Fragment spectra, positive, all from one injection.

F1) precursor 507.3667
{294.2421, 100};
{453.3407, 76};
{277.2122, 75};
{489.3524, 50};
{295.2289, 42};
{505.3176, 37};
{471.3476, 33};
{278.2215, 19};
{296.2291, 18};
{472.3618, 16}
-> Neutral losses: H2O to 489.3524. Tentative composition C30H51O6+. Retention time: 14.2 min.

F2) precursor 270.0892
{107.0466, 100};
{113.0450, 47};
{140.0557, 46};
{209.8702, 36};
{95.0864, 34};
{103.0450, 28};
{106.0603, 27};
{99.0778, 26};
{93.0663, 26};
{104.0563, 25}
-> By mass alone: 95.0864 C7H11+. Retention time: 13.9 min.

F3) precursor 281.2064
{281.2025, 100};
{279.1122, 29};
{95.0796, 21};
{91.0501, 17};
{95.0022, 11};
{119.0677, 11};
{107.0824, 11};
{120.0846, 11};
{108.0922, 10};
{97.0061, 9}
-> No annotation. Retention time: 14.0 min.

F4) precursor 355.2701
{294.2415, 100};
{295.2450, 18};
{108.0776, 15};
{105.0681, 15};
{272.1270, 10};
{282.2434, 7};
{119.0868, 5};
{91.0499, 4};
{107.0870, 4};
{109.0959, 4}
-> Ranked ion formulas (unconfirmed): C18H35N4O3+ (score 0.28, explains 61%). Retention time: 13.6 min.

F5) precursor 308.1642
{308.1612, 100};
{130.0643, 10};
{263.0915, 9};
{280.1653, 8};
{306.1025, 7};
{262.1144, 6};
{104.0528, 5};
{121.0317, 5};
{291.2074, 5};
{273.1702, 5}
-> Neutral losses: CO to 280.1653. Ranked ion formulas (unconfirmed): C20H22NO2+ (score 0.67, explains 42%). If right, neutral C20H21NO2, [M+H]+. Retention time: 13.8 min.

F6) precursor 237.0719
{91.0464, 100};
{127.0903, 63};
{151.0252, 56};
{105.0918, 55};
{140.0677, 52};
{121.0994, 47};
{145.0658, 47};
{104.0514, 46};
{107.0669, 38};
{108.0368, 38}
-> No annotation. Retention time: 14.3 min.

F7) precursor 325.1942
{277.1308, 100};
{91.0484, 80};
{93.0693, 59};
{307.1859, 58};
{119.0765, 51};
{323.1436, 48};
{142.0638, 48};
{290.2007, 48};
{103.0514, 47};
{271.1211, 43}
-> Ranked ion formulas (unconfirmed): C20H25N2O2+ (score 0.11, explains 34%). Retention time: 13.9 min.

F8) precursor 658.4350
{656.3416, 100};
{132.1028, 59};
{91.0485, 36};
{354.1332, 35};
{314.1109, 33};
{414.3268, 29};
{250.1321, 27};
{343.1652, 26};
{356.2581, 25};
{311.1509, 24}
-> By mass alone: 132.1028 C6H14NO2+. Retention time: 13.9 min.

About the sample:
Species: Bacillus subtilis
MS platform: micrOTOF-Q II
Preparation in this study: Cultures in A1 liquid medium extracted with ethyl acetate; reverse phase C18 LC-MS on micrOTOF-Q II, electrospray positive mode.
This injection: extract: ethyl acetate; method: C18 reverse phase, ESI positive, micrOTOF-Q II; insecticidal activity class: C; material: bacterial culture extract; medium: A1 liquid medium
Data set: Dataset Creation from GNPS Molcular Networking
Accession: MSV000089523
